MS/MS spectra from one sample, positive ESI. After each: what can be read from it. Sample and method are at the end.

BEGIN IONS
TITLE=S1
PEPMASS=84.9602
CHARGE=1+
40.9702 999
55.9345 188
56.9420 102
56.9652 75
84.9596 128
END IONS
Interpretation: Reads as inorganic or metal-containing ion. Confidence 0.80.

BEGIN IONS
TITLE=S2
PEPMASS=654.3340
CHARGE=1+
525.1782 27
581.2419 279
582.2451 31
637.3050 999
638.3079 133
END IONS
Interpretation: Ion formula probably C33H54NO8P2+. This spectrum alone may not be enough to confirm it. Confidence 0.61.
Candidates for C33H50O8P2 [M+NH4]+, with the chance of each: CC(C)(C)c1ccc(OP2(=O)OCC3(CO2)COP(=O)(Oc2ccc(C(C)(C)C)cc2C(C)(C)C)OC3)c(C(C)(C)C)c1 (30%); other (70%)
Assigned peaks: m/z 637.3050 C33H51O8P2+ (loss of NH3); m/z 581.2419 C29H43O8P2+ (loss of C4H11N)

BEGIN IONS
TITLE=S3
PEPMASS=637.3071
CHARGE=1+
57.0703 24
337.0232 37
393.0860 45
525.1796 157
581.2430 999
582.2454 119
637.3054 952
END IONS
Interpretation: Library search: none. Formula candidates: C29H49O15+, score 0.40. Precursor loses C4H8 to 581.2430.

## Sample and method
Organism or sample type: Homo sapiens
Instrument: 6545 Q-TOF LC/MS
Study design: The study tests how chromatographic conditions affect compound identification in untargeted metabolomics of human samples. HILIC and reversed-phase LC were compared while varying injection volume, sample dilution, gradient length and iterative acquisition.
This injection: dose: 05 uL injection
Dataset: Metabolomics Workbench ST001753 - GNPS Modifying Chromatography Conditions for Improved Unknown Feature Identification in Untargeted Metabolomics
